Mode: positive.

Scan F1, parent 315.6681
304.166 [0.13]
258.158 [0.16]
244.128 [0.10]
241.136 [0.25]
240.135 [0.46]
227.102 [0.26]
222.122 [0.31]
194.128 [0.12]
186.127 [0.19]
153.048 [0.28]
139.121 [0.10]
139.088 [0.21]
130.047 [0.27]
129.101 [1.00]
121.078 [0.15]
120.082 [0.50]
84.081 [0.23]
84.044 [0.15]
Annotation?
Small ions: 84.081 C5H10N+. Possible markers: 84.081 (lysine or pipecolate immonium). Retention 2.8 min.

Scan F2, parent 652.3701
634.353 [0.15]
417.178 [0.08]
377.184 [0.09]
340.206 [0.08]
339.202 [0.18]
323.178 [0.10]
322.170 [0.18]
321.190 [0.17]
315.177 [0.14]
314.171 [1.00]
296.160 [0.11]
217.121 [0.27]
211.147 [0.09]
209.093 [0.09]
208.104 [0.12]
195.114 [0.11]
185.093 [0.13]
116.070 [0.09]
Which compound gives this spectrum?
Likely formula C30H49N7O9 ([M+H]+, ion C30H50N7O9+). This scan alone may not settle the call. (p = 0.88). Retention 2.6 min.
Peak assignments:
  116.070 = C5H10NO2+
  185.093 = C8H13N2O3+
  195.114 = C10H15N2O2+
  208.104 = C5H14N5O4+
  209.093 = C10H13N2O3+
  211.147 = C16H19+
  322.170 = C11H24N5O6+
  417.178 = C20H25N4O6+
  634.353 = C30H48N7O8+ (loss of H2O)
Ranked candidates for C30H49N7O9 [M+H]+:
  CC(C)CC(NC(=O)C1CCCN1C(=O)C(N)CCC(N)=O)C(=O)N1CCCC1C(=O)N1CCCC1C(=O)NC(C(=O)O)C(C)O (in silico) 0.07
  CCC(C)C(NC(=O)C1CCCN1C(=O)C(N)CCC(N)=O)C(=O)N1CCCC1C(=O)N1CCCC1C(=O)NC(C(=O)O)C(C)O (in silico) 0.03
  something else 0.90

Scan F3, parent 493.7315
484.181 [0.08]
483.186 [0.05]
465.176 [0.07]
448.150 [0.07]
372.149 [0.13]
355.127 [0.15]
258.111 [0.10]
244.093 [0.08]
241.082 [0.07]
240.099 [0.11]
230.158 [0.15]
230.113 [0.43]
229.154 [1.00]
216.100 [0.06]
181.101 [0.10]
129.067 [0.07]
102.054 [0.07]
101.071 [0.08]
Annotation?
Small ions: 102.054 C4H8NO2+, 101.071 C4H9N2O+. Retention 2.5 min.

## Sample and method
MS platform: maXis
Time: 24 h
Treatment: Chenodeoxycholic acid
Setting: bioreactor
Dataset: Bile Acid Bioreactor Samples
Accession: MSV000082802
